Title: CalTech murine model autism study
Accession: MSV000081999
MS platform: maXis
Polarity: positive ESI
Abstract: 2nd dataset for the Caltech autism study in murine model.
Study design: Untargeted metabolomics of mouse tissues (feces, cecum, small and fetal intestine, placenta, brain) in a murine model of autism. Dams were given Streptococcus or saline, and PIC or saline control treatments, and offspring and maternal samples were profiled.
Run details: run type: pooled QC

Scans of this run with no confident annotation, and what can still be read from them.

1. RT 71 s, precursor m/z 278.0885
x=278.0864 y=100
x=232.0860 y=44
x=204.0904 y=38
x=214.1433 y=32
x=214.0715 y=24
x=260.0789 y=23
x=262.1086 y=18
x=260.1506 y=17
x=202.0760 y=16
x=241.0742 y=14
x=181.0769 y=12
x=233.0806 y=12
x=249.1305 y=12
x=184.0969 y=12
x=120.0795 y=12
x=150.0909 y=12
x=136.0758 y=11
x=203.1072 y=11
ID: Mass differences fit H2O to 260.0789, CH2O2 + H2O to 214.0715. By mass alone: 136.0758 C8H10NO+. No formula scored well. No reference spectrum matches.

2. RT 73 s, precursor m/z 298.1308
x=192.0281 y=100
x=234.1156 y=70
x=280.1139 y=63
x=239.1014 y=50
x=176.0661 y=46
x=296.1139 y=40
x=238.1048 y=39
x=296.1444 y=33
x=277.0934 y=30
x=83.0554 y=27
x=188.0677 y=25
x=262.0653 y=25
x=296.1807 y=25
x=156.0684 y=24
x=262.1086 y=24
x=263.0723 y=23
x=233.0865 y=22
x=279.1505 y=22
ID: Mass differences fit 2 H2O to 262.1086, CH2O2 + H2O to 234.1156. No formula scored well. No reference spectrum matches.

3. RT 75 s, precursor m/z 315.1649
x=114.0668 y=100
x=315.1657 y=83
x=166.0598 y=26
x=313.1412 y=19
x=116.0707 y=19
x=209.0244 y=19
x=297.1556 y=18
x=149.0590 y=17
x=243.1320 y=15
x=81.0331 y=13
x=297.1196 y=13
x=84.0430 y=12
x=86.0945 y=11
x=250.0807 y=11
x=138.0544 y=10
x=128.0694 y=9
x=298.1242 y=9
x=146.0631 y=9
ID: By mass alone: 116.0707 C5H10NO2+. No formula scored well. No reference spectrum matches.

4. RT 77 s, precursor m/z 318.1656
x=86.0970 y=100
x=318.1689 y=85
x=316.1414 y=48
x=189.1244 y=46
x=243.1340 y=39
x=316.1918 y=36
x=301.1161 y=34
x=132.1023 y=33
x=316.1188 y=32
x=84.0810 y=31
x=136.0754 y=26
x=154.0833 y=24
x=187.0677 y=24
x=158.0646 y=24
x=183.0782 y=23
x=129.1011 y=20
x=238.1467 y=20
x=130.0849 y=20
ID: Mass differences fit C2H5NO2 to 243.1340. By mass alone: 132.1023 C6H14NO2+, 86.0970 C5H12N+, 84.0810 C5H10N+. No formula scored well. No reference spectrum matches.

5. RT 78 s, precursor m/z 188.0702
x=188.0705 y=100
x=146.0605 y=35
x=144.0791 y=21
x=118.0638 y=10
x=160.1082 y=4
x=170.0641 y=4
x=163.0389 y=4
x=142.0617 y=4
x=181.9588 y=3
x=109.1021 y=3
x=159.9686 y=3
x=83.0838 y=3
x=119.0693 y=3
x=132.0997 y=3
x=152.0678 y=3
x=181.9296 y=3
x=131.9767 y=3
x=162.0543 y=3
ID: Composition C11H10NO2+; not identified further.

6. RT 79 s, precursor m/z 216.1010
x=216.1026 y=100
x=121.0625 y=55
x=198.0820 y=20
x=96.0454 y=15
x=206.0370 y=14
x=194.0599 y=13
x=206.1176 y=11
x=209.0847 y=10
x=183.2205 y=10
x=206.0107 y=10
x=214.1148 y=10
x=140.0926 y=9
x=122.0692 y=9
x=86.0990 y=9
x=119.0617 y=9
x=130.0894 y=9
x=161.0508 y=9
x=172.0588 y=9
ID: Tentative composition C13H14NO2+. A better scan would help confirm this.

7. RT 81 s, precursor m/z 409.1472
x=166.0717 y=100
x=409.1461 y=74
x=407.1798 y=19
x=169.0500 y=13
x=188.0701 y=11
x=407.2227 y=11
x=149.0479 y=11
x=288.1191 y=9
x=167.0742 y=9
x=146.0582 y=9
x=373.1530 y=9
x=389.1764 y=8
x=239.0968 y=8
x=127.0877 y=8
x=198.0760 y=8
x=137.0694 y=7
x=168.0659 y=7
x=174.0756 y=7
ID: By mass alone: 168.0659 C8H10NO3+. No formula scored well. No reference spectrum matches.

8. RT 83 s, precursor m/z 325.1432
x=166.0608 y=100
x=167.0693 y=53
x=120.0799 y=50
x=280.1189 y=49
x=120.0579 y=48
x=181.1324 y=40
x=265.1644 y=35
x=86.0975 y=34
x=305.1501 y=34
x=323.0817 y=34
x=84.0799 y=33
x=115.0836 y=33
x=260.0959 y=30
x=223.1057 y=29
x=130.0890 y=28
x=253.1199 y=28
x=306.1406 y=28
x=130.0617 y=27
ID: By mass alone: 120.0799 C8H10N+, 84.0799 C5H10N+. No formula scored well. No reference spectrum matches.

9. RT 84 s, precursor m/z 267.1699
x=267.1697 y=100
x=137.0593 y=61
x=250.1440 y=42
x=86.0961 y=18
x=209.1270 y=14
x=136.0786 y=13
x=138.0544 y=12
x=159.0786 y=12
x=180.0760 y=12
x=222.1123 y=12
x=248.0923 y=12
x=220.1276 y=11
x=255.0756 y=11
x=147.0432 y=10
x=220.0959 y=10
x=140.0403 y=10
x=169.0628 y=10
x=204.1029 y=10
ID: Likely formula C14H22N2O3 ([M+H]+, ion C14H23N2O3+).

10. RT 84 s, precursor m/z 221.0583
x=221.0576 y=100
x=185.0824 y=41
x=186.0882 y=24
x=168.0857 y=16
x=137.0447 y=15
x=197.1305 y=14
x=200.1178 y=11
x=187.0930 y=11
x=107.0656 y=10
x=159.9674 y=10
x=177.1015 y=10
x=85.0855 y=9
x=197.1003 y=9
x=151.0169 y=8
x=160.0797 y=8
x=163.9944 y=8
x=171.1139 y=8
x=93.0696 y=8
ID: Tentative composition C10H10ClN4+. A better scan would help confirm this.

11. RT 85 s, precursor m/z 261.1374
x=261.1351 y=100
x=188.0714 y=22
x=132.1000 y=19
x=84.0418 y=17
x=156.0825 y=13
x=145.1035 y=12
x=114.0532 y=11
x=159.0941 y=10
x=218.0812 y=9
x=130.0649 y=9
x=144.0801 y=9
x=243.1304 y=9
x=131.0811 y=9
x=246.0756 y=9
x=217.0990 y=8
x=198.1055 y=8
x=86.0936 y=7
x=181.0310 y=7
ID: By mass alone: 144.0801 C10H10N+, 131.0811 C5H11N2O2+, 130.0649 C9H8N+. No formula scored well. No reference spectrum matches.

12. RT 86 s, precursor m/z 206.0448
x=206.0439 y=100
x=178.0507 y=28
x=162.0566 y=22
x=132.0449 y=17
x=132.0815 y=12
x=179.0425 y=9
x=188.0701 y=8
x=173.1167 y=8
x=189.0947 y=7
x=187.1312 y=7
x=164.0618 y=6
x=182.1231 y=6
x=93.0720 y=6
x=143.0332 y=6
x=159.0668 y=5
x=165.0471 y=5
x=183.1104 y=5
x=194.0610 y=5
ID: Tentative composition C10H8NO4+.

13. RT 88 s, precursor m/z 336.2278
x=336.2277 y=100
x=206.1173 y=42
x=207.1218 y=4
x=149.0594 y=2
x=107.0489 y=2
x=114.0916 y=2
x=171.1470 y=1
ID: Likely formula C18H29N3O3 ([M+H]+, ion C18H30N3O3+). A better scan would help confirm this. Estimated probability 0.81.
Assigned peaks: m/z 107.0489 C7H7O+ | m/z 114.0916 C6H12NO+ | m/z 149.0594 C9H9O2+ (loss of C9H21N3O) | m/z 206.1173 C12H16NO2+ (loss of C6H14N2O) | m/z 336.2277 precursor

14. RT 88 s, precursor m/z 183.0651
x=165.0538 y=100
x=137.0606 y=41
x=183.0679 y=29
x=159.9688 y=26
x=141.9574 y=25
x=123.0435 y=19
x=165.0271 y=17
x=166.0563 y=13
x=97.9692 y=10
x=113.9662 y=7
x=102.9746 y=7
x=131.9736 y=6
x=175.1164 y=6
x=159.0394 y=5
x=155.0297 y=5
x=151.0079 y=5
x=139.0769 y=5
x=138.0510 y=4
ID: Composition C9H11O4+; not identified further. A better scan would help confirm this.

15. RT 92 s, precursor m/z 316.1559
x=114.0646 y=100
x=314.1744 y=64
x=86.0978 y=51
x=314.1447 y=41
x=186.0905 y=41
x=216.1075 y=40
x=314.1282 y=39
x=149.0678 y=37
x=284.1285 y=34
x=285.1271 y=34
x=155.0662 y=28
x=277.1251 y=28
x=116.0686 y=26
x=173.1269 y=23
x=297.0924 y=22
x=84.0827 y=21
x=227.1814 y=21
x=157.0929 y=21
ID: Mass differences fit CH4O to 284.1285. No formula scored well. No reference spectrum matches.

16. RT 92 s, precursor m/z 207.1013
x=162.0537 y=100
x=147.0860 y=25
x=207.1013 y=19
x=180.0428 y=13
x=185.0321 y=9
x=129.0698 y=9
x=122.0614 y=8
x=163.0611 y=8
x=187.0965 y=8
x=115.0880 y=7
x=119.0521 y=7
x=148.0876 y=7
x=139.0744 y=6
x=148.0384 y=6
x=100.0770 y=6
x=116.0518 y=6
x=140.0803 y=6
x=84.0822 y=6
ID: Tentative composition C12H15O3+. Much of the strong signal is not assigned to this ion.

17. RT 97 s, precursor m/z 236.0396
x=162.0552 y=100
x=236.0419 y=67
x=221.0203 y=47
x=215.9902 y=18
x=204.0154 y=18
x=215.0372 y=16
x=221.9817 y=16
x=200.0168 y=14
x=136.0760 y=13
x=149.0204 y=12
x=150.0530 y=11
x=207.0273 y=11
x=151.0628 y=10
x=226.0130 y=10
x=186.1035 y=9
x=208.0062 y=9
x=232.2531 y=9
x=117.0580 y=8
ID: No formula scored well. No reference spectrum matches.

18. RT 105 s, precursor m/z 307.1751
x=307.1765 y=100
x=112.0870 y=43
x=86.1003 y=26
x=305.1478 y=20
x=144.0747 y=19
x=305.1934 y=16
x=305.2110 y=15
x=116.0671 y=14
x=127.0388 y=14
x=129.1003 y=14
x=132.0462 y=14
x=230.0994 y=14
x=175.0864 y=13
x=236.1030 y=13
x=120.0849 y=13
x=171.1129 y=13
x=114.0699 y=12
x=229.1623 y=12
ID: No formula scored well. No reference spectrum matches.

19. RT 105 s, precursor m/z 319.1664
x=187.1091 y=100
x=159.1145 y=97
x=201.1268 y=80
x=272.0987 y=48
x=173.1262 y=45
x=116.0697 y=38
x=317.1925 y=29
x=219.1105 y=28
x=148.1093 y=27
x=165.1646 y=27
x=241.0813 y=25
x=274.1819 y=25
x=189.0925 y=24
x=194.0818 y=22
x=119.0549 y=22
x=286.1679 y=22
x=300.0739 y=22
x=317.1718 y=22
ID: By mass alone: 116.0697 C5H10NO2+. No formula scored well. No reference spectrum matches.

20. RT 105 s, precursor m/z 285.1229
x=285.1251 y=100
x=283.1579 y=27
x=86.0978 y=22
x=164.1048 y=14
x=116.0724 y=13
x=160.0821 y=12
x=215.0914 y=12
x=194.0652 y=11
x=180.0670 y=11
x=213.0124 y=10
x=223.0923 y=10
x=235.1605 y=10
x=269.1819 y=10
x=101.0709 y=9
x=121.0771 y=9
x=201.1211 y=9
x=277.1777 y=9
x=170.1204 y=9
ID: Tentative composition C11H22N2NaO3S+. This ion alone may not settle the call.

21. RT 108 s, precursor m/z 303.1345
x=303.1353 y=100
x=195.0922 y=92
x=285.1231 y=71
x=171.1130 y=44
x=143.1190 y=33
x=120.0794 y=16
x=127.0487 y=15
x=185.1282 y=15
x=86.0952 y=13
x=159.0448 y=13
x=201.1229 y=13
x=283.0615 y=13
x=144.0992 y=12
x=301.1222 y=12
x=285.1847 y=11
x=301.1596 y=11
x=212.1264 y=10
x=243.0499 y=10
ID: Mass differences fit H2O to 285.1231. Candidate ion formulas, none certain: C16H19N2O4+ 0.59. Top candidate: [M+H]+ of C16H18N2O4. Under C16H19N2O4+: peaks explained: 285.1231 C16H17N2O3+, 195.0922 C13H11N2+, 171.1130 C8H15N2O2+, 159.0448 C10H7O2+. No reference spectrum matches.

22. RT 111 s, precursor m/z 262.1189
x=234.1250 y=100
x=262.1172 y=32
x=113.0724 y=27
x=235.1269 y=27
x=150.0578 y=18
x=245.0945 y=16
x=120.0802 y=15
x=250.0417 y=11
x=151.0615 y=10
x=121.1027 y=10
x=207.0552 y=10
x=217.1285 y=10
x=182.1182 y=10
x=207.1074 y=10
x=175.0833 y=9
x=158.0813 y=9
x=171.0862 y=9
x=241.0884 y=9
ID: Tentative composition C13H16N3O3+. A better scan would help confirm this.

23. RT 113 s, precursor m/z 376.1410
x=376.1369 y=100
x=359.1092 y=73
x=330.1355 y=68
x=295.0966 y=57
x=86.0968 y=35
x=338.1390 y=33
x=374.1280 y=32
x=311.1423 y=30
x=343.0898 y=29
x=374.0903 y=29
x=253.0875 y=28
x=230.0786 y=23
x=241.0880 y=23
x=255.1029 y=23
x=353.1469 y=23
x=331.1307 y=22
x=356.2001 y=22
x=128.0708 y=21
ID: Mass differences fit CH2O2 to 330.1355. By mass alone: 128.0708 C6H10NO2+, 86.0968 C5H12N+. No formula scored well. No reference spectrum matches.

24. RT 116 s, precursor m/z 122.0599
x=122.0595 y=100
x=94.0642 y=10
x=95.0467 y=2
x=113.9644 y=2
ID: Likely formula C7H7NO ([M+H]+, ion C7H8NO+). Estimated probability 0.88.
Ranked candidates for C7H7NO [M+H]+: Formanilide, O=CNc1ccccc1 36% | 4-Aminobenzaldehyde, Nc1ccc(C=O)cc1 6% | 3,4,5-trimethylidenepyrrolidin-2-one, C=C1NC(=O)C(=C)C1=C 5% | something else 53%
Assigned peaks: m/z 94.0642 C6H8N+ (loss of CO) | m/z 122.0595 precursor

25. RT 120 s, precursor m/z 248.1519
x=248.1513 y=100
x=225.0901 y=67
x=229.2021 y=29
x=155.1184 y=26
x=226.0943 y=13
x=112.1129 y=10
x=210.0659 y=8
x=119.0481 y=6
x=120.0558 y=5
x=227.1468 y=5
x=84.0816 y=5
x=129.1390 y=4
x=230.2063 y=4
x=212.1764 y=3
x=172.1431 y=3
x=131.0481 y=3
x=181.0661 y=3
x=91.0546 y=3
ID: By mass alone: 155.1184 C8H15N2O+, 129.1390 C7H17N2+. No formula scored well. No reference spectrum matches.
